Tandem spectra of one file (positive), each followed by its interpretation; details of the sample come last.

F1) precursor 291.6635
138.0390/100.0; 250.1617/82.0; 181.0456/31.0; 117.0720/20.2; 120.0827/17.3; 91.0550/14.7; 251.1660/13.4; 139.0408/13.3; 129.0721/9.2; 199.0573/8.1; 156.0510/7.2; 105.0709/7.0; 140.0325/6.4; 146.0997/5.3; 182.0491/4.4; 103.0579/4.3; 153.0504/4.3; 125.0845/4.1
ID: Small ions: 91.0550 C7H7+. No formula scored well. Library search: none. Retention time: 4.1 min.

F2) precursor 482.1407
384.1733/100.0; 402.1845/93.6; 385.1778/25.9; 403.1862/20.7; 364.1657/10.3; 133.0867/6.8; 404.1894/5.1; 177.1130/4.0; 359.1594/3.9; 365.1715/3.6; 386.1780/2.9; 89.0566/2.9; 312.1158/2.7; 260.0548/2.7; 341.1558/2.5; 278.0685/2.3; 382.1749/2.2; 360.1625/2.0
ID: C21H25FN3O7S+; most likely C21H24FN3O7S as [M+H]+. No structure assigned. Class: Quinolines and derivatives. Confidence 0.86. Retention time: 4.3 min.
Structure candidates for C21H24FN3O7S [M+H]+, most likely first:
- COc1c(N2CC3CCCN(S(=O)(=O)O)C3C2)c(F)cc2c(=O)c(C(=O)O)cn(C3CC3)c12 (0.50)
- COc1c(N2CC3CCCNC3C2)c(F)cc2c(=O)c(C(=O)OS(=O)(=O)O)cn(C3CC3)c12 (0.17)
- something else (0.33)
Peak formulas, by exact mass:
- 402.1845: C21H25FN3O4+ (SO3 lost)
- 384.1733: C21H23FN3O3+ (H2O4S lost)
- 364.1657: C18H23FN3O4+
- 133.0867: C6H13O3+

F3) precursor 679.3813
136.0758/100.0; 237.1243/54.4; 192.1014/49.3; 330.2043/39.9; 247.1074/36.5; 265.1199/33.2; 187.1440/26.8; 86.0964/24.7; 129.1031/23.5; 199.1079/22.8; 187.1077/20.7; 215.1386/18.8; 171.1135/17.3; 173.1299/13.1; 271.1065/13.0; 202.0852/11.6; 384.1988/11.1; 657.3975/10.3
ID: Small ions: 129.1031 C6H13N2O+, 86.0964 C5H12N+. Possible markers: 86.0964 (leucine or isoleucine immonium). No formula scored well. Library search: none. Retention time: 3.6 min.

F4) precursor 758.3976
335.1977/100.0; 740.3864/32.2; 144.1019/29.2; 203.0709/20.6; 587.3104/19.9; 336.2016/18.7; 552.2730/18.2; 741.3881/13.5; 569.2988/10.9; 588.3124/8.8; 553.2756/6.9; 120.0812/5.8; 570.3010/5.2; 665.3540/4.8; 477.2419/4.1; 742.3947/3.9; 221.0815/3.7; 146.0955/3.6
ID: Precursor loses H2O to 740.3864. Small ions: 120.0812 C8H10N+. No formula scored well. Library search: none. Retention time: 5.0 min.

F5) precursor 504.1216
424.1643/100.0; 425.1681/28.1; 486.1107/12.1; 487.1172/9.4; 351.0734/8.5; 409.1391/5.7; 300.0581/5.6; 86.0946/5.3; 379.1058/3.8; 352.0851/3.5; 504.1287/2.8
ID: C21H24FN3NaO7S+; most likely C21H24FN3O7S as [M+Na]+. No structure assigned. Class: Quinolines and derivatives. Another ion of the same compound would help confirm this. Confidence 0.82. Retention time: 4.2 min.
Peak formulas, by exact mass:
- 486.1107: C21H22FN3NaO6S+ (H2O lost)
- 424.1643: C21H24FN3NaO4+ (SO3 lost)

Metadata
Organism: Homo sapiens
Mass spectrometer: maXis
Preparation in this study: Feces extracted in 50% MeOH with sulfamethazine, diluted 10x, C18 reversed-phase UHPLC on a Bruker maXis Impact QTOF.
Treatment: with buffer
Extract: 50% methanol
Material: feces
Clinical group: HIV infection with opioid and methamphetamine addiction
Method: C18 RP-UHPLC, Bruker maXis Impact
Study: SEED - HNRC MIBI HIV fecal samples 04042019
